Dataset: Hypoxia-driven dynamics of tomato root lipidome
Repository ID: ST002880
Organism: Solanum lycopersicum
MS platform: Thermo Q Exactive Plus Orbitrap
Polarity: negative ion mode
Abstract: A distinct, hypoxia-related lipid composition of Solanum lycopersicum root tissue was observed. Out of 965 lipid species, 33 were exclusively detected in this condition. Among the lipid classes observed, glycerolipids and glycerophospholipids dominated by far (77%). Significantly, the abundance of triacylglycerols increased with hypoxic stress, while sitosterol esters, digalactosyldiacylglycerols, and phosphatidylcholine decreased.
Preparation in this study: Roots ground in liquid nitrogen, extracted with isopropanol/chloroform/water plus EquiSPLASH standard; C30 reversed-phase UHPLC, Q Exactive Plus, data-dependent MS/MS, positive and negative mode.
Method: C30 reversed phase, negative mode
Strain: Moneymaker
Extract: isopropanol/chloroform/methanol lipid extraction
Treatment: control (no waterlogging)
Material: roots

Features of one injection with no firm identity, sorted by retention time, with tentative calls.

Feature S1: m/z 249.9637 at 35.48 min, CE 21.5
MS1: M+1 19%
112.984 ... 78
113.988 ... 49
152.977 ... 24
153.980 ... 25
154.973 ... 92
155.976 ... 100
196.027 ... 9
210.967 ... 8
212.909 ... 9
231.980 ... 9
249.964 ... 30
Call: Reads as inorganic or metal-containing ion.

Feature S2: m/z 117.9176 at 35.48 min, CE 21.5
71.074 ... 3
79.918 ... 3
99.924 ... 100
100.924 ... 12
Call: Reads as inorganic or metal-containing ion. This scan alone may not settle the call. The spectrum may be mixed.

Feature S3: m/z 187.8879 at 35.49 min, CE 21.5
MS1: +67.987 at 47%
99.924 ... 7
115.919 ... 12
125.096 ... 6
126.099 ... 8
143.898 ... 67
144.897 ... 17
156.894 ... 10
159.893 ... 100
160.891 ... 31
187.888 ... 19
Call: Reads as inorganic or metal-containing ion.

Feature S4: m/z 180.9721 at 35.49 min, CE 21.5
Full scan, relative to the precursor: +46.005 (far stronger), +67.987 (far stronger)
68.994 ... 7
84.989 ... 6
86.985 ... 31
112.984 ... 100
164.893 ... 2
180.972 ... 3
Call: Reads as inorganic or metal-containing ion.

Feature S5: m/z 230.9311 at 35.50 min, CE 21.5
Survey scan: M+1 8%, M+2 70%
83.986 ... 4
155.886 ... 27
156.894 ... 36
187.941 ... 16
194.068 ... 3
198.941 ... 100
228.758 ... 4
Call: Reads as inorganic or metal-containing ion.

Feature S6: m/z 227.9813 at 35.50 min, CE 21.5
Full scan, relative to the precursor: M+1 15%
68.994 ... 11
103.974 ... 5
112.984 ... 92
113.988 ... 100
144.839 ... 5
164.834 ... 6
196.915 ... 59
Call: Reads as inorganic or metal-containing ion.

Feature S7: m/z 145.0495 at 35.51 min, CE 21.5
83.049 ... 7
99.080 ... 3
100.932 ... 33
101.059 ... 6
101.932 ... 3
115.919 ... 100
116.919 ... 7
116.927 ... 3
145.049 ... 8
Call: Reads as inorganic or metal-containing ion. The spectrum may be mixed.

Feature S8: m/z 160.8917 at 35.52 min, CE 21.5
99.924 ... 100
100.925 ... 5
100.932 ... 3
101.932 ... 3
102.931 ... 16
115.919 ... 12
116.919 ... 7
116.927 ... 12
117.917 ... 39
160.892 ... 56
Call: Reads as inorganic or metal-containing ion. The spectrum may be mixed.

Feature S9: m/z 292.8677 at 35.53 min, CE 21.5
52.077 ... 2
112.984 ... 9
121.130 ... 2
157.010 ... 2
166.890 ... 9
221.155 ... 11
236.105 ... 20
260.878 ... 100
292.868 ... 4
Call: Reads as inorganic or metal-containing ion.

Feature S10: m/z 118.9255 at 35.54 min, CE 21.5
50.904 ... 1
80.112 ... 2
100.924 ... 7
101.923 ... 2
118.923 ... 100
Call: Reads as inorganic or metal-containing ion. The spectrum may be mixed.

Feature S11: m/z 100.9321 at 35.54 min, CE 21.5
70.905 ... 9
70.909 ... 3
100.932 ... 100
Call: Reads as inorganic or metal-containing ion. This scan alone may not settle the call.

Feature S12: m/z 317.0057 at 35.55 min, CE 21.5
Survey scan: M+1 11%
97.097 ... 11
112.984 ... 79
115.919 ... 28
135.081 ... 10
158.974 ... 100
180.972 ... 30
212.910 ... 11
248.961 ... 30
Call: Reads as inorganic or metal-containing ion.

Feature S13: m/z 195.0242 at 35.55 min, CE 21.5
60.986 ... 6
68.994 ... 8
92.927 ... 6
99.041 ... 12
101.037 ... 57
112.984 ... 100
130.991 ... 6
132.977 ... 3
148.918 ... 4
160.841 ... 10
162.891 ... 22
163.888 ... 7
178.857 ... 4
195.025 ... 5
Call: Reads as inorganic or metal-containing ion.

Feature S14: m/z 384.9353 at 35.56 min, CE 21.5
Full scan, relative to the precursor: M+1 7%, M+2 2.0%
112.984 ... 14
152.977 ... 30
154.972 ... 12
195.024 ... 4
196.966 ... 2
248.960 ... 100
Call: Reads as inorganic or metal-containing ion.

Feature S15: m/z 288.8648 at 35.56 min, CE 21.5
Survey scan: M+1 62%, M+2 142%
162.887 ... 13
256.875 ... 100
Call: Reads as inorganic or metal-containing ion.
